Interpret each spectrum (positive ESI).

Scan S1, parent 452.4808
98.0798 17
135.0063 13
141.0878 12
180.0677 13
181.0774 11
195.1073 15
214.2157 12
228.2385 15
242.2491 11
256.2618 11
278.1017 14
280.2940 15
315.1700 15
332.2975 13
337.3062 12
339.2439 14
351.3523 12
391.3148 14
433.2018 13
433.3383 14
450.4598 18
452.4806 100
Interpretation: Best ion formula, uncertain: C30H62NO+. A better scan would help confirm this. Much of the strong signal is not assigned to this ion. RT 12.1 min.

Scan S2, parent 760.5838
124.0859 4
151.1500 4
183.9961 5
184.0721 100 C5H15NO4P+
185.0754 6
313.2736 4 C19H37O3+
375.2586 4
377.3719 4
381.3095 5 C20H46O4P+
481.3925 4
492.5391 5
518.9578 4
615.5110 3
635.4868 4
640.5532 3
689.6410 6
692.6271 4
757.5977 4
757.6322 12
758.3182 4
758.5624 8
760.5783 14 C42H83NO8P+ precursor
Interpretation: Probably PC 34:1, C42H82NO8P, as [M+H]+. (p = 0.75). RT 12.1 min.

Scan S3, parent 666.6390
109.1005 23 C8H13+
166.0976 13 C10H14O2+•
177.1696 12
247.2036 12 C17H27O+
247.2426 19 C18H31+
248.0889 13
252.2688 46 C17H34N+
264.2674 100 C18H34N+
265.2690 20
280.1915 11
282.2803 48
283.2593 25
291.1578 12
311.2926 56 C20H39O2+
311.3778 12
322.2221 12
384.3848 24 C24H50NO2+
459.4738 12
510.5565 14 C34H72NO+
619.6110 16
630.6147 43 C42H80NO2+ loss of 2 H2O
663.5341 15
Interpretation: Tentatively the lipid Cer 42:1;O3 (C42H83NO4, [M+H]+). A better scan would help confirm this. (p = 0.66). RT 12.2 min.

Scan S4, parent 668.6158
111.1195 11
123.1218 10
125.1277 10
135.1150 9
217.0651 10
252.2681 14 C17H34N+
264.2662 100 C18H34N+
265.2675 32
272.2653 9
282.2782 24 C18H36NO+
283.2612 38 C18H35O2+
284.2680 9
311.2927 40 C20H39O2+
312.2948 20
313.3027 15
428.1857 9
510.5526 13
611.4978 12
630.6271 11
631.6212 10
665.6685 10
668.6150 44 C41H82NO5+ precursor
Interpretation: Best ion formula, uncertain: C41H82NO5+. Class: Sphingolipids. (p = 0.84). RT 12.2 min.

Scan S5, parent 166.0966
92.0378 4
94.0376 8
103.0572 5
103.1359 2
107.0605 16 C6H7N2+ loss of C2H5NO
108.0651 5
109.0277 6
121.0826 7
122.0763 3
123.0803 10
124.0101 5
124.0410 4
124.0873 100 C6H10N3+ loss of C2H2O
124.1143 5
125.0732 6
125.0885 9
125.9769 3
135.0572 3
164.1203 3
Interpretation: C8H12N3O+; most likely C8H11N3O as [M+H]+. No structure assigned. A better scan would help confirm this. (p = 0.90). RT 12.3 min.

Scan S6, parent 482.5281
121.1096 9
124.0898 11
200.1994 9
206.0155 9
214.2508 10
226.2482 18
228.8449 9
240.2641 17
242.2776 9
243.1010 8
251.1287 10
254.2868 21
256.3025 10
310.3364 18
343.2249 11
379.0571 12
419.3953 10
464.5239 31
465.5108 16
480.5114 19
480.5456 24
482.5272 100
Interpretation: Best ion formula, uncertain: C32H68NO+. A better scan would help confirm this. RT 12.3 min.

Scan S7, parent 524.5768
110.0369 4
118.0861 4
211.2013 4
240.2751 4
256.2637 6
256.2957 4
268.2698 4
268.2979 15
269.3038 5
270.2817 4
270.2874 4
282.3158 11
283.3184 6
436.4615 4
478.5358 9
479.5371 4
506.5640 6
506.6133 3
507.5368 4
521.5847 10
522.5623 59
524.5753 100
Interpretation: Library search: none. Ranked ion formulas (unconfirmed): C35H74NO+ (score 0.66, explains 51%). The first would be C35H73NO as [M+H]+. Under C35H74NO+: fragments: 506.5640 C35H72N+, 478.5358 C33H68N+, 282.3158 C19H40N+, 268.2979 C18H38N+, 256.2637 C16H34NO+. Losses from the precursor: C2H6O to 478.5358. RT 12.4 min.

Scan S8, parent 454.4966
87.9423 4
124.0830 4
149.0188 4
171.0058 5
172.1332 6
191.1376 4
201.2075 5
202.2126 4
226.2516 22 C15H32N+
227.2494 7
228.2273 7
230.2464 12 C14H32NO+
231.2487 6
240.2623 4
254.2837 42 C17H36N+
256.2578 5
258.2758 11
268.1412 5
436.4857 22 C30H62N+ loss of H2O
437.4836 5
452.4817 35
454.4967 100 C30H64NO+ precursor
Interpretation: Best ion formula, uncertain: C30H64NO+. (p = 0.74). RT 12.4 min.

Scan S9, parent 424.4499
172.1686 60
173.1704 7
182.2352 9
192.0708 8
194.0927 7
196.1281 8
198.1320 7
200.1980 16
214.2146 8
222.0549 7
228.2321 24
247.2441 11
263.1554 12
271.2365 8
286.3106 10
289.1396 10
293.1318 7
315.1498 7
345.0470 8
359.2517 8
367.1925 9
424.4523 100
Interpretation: Best ion formula, uncertain: C28H58NO+. RT 12.7 min.

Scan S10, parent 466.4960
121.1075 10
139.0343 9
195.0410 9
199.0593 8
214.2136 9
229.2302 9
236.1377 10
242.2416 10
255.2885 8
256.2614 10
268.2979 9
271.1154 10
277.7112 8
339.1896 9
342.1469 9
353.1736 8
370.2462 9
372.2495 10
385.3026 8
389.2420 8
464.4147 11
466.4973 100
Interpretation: Best ion formula, uncertain: C31H64NO+. A better scan would help confirm this. RT 12.7 min.

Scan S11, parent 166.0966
98.0720 7
106.0306 8
106.0654 8 C7H8N+ loss of CH4N2O
107.0626 10
108.0564 8
108.0832 6
109.0730 6
110.0700 6 C5H8N3+ loss of C3H4O
111.0838 7
113.9557 6
122.0872 5
123.0776 8
124.0868 100 C6H10N3+ loss of C2H2O
124.9882 6
125.0855 16
126.0773 6
136.0941 8
Interpretation: C8H12N3O+; most likely C8H11N3O as [M+H]+. No structure assigned. (p = 0.78). RT 12.8 min.
Chance of each structure for C8H11N3O [M+H]+: CC(=O)Nc1ccc(C)c(N)n1 (in silico), p=0.07; CC(=O)Nc1cc(C)cc(N)n1 (in silico), p=0.04; CC(=O)Nc1nc(N)ccc1C (in silico), p=0.04; other, p=0.85

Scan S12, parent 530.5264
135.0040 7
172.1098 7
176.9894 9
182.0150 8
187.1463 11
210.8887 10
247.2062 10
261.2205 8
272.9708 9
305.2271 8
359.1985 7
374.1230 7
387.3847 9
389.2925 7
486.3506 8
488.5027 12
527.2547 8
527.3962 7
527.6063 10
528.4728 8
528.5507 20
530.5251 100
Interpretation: Best ion formula, uncertain: C36H68NO+. A better scan would help confirm this. RT 13.0 min.

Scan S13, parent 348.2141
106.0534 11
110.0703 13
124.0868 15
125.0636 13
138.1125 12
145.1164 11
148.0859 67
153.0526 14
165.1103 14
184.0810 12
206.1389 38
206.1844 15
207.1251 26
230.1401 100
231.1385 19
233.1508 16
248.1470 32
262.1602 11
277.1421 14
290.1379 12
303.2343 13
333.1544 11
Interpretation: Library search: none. No formula scored well. Low-mass fragments fit 148.0859 C8H10N3+, 110.0703 C5H8N3+. RT 13.1 min.

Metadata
Organism: Homo sapiens
Mass spectrometer: maXis
Sample metadata: material: cystic fibrosis sputum; clinical group: cystic fibrosis; treatment: culture in medium at set pH; dose: pH 8.5
Project: WinCF pH Experiment Dec 2015
